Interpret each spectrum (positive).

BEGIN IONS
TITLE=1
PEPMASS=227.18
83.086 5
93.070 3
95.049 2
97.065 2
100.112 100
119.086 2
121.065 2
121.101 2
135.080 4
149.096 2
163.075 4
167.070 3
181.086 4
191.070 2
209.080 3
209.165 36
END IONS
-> By mass alone: 83.086 C6H11+. Formula: undetermined. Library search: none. Retention 184 s.

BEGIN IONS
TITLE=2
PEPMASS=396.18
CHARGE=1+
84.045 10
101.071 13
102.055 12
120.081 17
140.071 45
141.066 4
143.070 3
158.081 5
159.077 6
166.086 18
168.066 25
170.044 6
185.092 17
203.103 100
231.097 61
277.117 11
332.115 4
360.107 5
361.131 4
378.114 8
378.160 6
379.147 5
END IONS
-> By mass alone: 168.066 C8H10NO3+, 159.077 C6H11N2O3+, 158.081 C7H12NO3+, 140.071 C7H10NO2+, 120.081 C8H10N+, 102.055 C4H8NO2+, 101.071 C4H9N2O+, 84.045 C4H6NO+. Formula: undetermined. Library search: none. Retention 192 s.

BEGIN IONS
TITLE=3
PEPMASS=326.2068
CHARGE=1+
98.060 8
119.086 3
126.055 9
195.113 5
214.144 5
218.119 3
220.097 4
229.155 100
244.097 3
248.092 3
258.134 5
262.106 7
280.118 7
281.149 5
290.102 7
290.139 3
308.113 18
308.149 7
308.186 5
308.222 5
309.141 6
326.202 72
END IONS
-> By mass alone: 126.055 C6H8NO2+, 98.060 C5H8NO+. Formula: undetermined. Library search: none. Retention 192 s.

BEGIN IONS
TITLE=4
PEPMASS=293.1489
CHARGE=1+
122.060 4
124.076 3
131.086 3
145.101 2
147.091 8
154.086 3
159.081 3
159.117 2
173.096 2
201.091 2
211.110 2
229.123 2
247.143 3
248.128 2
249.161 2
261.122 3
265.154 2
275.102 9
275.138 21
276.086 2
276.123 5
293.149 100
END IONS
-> By mass alone: 159.117 C12H15+, 154.086 C8H12NO2+, 147.091 C9H11N2+, 145.101 C11H13+, 131.086 C10H11+, 124.076 C7H10NO+, 122.060 C7H8NO+. Formula: undetermined. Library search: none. Retention 193 s.

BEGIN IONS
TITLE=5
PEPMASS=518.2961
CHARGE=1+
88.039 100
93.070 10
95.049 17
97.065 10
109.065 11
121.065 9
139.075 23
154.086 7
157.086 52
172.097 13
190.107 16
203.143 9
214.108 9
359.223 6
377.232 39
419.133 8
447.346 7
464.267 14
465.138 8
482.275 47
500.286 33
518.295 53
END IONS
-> By mass alone: 172.097 C8H14NO3+, 157.086 C8H13O3+, 154.086 C8H12NO2+, 121.065 C8H9O+, 109.065 C7H9O+, 97.065 C6H9O+, 95.049 C6H7O+, 93.070 C7H9+, 88.039 C3H6NO2+. Formula: undetermined. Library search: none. Retention 194 s.

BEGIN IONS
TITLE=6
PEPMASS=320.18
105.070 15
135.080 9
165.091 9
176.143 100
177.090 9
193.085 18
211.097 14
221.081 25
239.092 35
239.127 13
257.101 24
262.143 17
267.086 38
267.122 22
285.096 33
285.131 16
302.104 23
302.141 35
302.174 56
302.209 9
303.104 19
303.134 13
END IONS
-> By mass alone: 135.080 C9H11O+, 105.070 C8H9+. Formula: undetermined. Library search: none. Retention 200 s.

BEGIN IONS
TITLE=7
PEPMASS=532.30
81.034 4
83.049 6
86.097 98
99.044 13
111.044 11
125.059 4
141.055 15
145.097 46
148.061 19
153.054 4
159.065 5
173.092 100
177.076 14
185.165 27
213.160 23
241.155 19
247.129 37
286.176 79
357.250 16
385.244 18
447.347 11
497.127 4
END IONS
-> By mass alone: 173.092 C7H13N2O3+, 148.061 C5H10NO4+, 145.097 C6H13N2O2+, 141.055 C7H9O3+, 99.044 C5H7O2+, 86.097 C5H12N+, 83.049 C5H7O+. Formula: undetermined. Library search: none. Retention 200 s.

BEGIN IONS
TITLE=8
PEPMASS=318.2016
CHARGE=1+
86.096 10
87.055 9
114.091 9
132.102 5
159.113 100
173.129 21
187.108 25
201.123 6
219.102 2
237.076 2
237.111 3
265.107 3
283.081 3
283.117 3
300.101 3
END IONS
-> By mass alone: 173.129 C8H17N2O2+, 159.113 C7H15N2O2+, 114.091 C6H12NO+, 87.055 C3H7N2O+, 86.096 C5H12N+. Formula: undetermined. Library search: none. Retention 203 s.

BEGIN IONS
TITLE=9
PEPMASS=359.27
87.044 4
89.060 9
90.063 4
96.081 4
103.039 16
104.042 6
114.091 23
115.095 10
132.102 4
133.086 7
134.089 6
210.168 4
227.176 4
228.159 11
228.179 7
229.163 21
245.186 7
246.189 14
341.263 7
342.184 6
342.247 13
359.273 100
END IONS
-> By mass alone: 133.086 C6H13O3+, 132.102 C6H14NO2+, 114.091 C6H12NO+, 103.039 C4H7O3+, 96.081 C6H10N+, 89.060 C4H9O2+, 87.044 C4H7O2+. Formula: undetermined. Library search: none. Retention 205 s.

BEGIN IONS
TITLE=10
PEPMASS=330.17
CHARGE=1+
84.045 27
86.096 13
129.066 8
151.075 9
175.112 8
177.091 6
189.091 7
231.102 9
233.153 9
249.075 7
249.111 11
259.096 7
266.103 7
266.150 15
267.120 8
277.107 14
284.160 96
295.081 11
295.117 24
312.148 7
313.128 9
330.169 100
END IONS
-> By mass alone: 129.066 C5H9N2O2+, 86.096 C5H12N+, 84.045 C4H6NO+. Formula: undetermined. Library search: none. Retention 207 s.

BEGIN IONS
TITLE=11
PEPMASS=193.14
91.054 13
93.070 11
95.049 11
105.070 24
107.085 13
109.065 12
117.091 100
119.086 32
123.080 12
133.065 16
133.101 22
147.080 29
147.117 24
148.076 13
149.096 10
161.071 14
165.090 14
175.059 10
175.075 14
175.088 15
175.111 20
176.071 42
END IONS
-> Formula: undetermined. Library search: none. Retention 207 s.

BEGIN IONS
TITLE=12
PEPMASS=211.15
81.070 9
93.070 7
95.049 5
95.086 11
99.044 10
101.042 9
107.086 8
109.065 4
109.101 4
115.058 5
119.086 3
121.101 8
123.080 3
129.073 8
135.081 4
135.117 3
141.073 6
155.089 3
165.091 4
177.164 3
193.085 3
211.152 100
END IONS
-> By mass alone: 135.117 C10H15+, 121.101 C9H13+, 119.086 C9H11+, 109.101 C8H13+, 107.086 C8H11+, 95.086 C7H11+, 93.070 C7H9+, 81.070 C6H9+. Formula: undetermined. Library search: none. Retention 211 s.

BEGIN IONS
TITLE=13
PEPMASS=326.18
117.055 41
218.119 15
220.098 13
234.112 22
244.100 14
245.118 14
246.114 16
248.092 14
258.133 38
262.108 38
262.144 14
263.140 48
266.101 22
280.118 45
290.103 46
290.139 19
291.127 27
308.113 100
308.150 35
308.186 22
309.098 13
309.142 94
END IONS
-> By mass alone: 117.055 C5H9O3+. Formula: undetermined. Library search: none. Retention 211 s.

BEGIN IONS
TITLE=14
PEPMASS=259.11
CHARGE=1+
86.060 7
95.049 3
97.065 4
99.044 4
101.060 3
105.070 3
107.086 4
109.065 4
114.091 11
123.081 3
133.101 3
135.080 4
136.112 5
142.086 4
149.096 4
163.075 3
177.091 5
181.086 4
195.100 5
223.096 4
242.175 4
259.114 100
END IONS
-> By mass alone: 149.096 C10H13O+, 142.086 C7H12NO2+, 136.112 C9H14N+, 135.080 C9H11O+, 133.101 C10H13+, 123.081 C8H11O+, 114.091 C6H12NO+, 109.065 C7H9O+, 107.086 C8H11+, 105.070 C8H9+, 101.060 C5H9O2+, 99.044 C5H7O2+, 97.065 C6H9O+, 95.049 C6H7O+, 86.060 C4H8NO+. Formula: undetermined. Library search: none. Retention 213 s.

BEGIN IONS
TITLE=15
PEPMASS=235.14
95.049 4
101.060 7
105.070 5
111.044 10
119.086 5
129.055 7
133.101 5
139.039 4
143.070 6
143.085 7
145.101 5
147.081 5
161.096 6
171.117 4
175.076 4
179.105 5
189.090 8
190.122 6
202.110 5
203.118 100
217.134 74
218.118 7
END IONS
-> By mass alone: 111.044 C6H7O2+, 101.060 C5H9O2+. Formula: undetermined. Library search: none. Retention 219 s.

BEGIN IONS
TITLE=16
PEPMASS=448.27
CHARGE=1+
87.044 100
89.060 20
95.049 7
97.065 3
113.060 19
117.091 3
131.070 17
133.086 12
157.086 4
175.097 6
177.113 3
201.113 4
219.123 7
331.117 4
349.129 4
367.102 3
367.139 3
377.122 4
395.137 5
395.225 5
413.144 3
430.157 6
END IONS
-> By mass alone: 133.086 C6H13O3+, 131.070 C6H11O3+, 113.060 C6H9O2+, 95.049 C6H7O+, 89.060 C4H9O2+, 87.044 C4H7O2+. Formula: undetermined. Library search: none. Retention 219 s.

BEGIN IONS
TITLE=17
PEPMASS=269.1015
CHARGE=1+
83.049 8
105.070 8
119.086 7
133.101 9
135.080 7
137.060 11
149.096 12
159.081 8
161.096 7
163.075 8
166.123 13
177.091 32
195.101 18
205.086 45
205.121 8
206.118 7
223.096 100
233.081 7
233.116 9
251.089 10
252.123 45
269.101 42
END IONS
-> By mass alone: 149.096 C10H13O+, 133.101 C10H13+, 119.086 C9H11+, 105.070 C8H9+, 83.049 C5H7O+. Formula: undetermined. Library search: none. Retention 222 s.

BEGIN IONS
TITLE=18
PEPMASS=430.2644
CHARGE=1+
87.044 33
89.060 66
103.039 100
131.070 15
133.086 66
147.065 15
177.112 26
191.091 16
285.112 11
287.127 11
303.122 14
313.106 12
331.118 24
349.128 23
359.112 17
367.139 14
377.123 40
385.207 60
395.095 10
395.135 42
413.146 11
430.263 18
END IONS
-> By mass alone: 133.086 C6H13O3+, 131.070 C6H11O3+, 103.039 C4H7O3+, 89.060 C4H9O2+, 87.044 C4H7O2+. Formula: undetermined. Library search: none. Retention 223 s.

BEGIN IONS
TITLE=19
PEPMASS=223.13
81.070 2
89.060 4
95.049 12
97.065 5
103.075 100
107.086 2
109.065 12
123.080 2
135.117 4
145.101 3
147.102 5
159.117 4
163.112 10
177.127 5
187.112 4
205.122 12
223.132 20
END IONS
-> By mass alone: 147.102 C7H15O3+, 103.075 C5H11O2+, 97.065 C6H9O+. Formula: undetermined. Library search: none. Retention 225 s.

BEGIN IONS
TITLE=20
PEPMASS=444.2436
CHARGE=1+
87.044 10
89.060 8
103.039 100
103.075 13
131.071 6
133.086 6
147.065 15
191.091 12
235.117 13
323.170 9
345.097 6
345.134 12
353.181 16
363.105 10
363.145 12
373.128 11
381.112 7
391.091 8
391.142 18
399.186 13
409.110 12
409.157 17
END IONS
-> By mass alone: 147.065 C6H11O4+, 131.071 C6H11O3+, 103.075 C5H11O2+, 103.039 C4H7O3+, 89.060 C4H9O2+, 87.044 C4H7O2+. Formula: undetermined. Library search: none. Retention 229 s.

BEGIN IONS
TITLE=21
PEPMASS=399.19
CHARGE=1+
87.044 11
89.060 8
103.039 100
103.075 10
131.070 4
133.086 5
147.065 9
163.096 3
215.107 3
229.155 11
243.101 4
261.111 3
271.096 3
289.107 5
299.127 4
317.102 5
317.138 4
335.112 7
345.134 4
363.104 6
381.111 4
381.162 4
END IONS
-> By mass alone: 133.086 C6H13O3+, 103.075 C5H11O2+, 103.039 C4H7O3+, 89.060 C4H9O2+, 87.044 C4H7O2+. Formula: undetermined. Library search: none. Retention 229 s.

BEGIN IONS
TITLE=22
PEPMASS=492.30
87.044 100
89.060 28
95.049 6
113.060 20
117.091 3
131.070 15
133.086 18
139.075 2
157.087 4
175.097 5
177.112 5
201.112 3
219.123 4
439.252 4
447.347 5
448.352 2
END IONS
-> By mass alone: 133.086 C6H13O3+, 131.070 C6H11O3+, 113.060 C6H9O2+, 95.049 C6H7O+, 89.060 C4H9O2+, 87.044 C4H7O2+. Formula: undetermined. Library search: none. Retention 231 s.

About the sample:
Source given for the study: environmental samples
Instrument: Q Exactive
Preparation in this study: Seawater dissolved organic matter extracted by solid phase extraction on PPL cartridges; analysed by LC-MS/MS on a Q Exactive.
Run details: material: coral reef seawater dissolved organic matter; setting: coral reef; extract: PPL solid phase extraction
Dataset: Coral Reef DOM - HRAMP
Repository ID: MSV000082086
